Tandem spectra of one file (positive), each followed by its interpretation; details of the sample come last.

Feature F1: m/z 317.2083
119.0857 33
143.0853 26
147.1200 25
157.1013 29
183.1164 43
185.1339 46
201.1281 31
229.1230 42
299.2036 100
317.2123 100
Ion formula probably C20H29O3+. Confidence 0.70. Eluted at 344 s.
Fragment ions: 317.2123 C20H29O3+ (precursor); 299.2036 C20H27O2+; 229.1230 C15H17O2+; 201.1281 C14H17O+; 185.1339 C14H17+; 183.1164 C14H15+; 157.1013 C12H13+; 143.0853 C11H11+; 119.0857 C9H11+

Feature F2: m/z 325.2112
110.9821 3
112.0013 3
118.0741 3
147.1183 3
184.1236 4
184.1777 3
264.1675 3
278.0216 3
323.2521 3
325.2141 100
Ion formula probably C20H30NaO2+. Another ion of the same compound would help confirm this. Eluted at 462 s.

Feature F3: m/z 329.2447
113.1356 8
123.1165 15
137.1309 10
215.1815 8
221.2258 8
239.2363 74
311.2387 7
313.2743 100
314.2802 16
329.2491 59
Ion formula probably C22H33O2+. A better scan would help confirm this. Eluted at 489 s.

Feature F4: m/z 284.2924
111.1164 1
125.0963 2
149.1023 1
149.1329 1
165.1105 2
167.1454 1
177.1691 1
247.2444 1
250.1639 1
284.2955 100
Ion formula probably C18H38NO+. A better scan would help confirm this. Eluted at 545 s.

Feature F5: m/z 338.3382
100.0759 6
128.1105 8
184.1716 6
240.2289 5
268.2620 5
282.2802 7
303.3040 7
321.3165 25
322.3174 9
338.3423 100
A weak lead: FA 22:1 amide, C22H43NO, [M+H]+. Confidence 0.58. Eluted at 613 s.
Fragment ions: 338.3423 C22H44NO+ (precursor); 321.3165 C22H41O+; 303.3040 C22H39+; 282.2802 C18H36NO+; 268.2620 C17H34NO+; 184.1716 C11H22NO+; 100.0759 C5H10NO+

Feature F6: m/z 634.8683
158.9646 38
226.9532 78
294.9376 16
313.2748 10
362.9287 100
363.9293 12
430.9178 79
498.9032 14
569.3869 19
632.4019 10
Reads as inorganic or metal-containing ion. A better scan would help confirm this. Confidence 0.71. Eluted at 640 s.

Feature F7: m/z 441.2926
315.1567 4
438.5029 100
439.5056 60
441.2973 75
Ion formula probably C26H42NaO4+. Some main peaks are unassigned, so the spectrum may be mixed. Eluted at 647 s.

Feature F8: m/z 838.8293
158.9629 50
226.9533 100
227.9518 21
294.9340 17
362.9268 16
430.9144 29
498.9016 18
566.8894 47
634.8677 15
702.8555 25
Probably not a sample metabolite as such: salt cluster ion, C12H8O20F6Na11+. A better scan would help confirm this. Confidence 0.60. Eluted at 649 s.

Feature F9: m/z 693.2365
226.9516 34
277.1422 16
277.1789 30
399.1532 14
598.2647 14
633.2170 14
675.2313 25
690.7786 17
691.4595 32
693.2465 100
Ion formula probably C31H42NaO16+. Eluted at 655 s.

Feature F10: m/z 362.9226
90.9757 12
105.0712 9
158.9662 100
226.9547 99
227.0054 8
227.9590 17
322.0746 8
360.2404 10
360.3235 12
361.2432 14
Reads as inorganic or metal-containing ion. Confidence 0.80. Eluted at 657 s.

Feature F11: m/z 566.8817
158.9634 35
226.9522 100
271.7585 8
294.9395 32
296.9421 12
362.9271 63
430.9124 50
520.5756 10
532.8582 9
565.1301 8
Reads as inorganic or metal-containing ion. Confidence 0.80. Eluted at 664 s.

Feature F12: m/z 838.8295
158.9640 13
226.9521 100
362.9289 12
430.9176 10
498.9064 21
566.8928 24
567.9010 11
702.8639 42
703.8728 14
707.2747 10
Probably not a sample metabolite as such: salt cluster ion, C12H8O20F6Na11+. A better scan would help confirm this. Confidence 0.64. Eluted at 682 s.

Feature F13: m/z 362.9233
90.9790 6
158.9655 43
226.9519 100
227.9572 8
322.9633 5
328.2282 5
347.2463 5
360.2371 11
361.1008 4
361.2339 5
Reads as inorganic or metal-containing ion. Confidence 0.80. Eluted at 689 s.

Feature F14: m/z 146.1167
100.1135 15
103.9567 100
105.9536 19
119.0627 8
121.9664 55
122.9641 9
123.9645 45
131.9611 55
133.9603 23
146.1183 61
Reads as inorganic or metal-containing ion. Confidence 0.80. Eluted at 689 s.

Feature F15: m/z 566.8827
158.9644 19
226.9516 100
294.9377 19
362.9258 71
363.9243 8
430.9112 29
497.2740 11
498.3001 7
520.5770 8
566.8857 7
Reads as inorganic or metal-containing ion. Confidence 0.80. Eluted at 695 s.

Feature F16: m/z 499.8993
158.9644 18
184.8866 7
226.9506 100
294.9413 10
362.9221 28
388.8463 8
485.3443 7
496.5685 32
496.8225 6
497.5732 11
Reads as inorganic or metal-containing ion. Confidence 0.80. Eluted at 696 s.

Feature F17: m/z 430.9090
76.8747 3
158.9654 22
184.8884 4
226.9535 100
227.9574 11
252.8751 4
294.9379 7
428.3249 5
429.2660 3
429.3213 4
Reads as inorganic or metal-containing ion. Confidence 0.80. Eluted at 706 s.

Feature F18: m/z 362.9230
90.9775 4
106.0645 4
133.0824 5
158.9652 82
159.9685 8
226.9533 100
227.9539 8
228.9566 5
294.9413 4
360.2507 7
Reads as inorganic or metal-containing ion. Confidence 0.80. Eluted at 722 s.

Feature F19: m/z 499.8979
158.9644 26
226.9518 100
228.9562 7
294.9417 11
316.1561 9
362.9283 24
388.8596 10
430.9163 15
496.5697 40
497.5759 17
Reads as inorganic or metal-containing ion. Confidence 0.80. Eluted at 724 s.

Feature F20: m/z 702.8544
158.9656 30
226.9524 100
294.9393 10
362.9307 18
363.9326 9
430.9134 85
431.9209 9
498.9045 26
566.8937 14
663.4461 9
Probably not a sample metabolite as such: salt cluster ion, C10H6O16F6Na9+. Confidence 0.91. Eluted at 727 s.

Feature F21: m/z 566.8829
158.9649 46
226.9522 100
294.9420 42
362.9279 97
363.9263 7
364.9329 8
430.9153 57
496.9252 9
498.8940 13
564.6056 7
Reads as inorganic or metal-containing ion. Confidence 0.80. Eluted at 728 s.

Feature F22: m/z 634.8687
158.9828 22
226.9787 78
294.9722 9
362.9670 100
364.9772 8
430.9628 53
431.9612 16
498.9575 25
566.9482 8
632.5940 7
Reads as inorganic or metal-containing ion. A better scan would help confirm this. Confidence 0.69. Eluted at 735 s.

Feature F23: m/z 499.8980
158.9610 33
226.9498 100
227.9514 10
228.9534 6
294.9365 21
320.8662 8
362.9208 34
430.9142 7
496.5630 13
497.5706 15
Reads as inorganic or metal-containing ion. A better scan would help confirm this. Confidence 0.77. Eluted at 751 s.

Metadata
Organism: Cyanobacteria
Acquired on: maXis
Preparation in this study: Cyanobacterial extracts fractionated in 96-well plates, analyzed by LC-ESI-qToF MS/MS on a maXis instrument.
Sample metadata: method: LC-ESI-qToF MS/MS, maXis
Study: Cyanobacteria
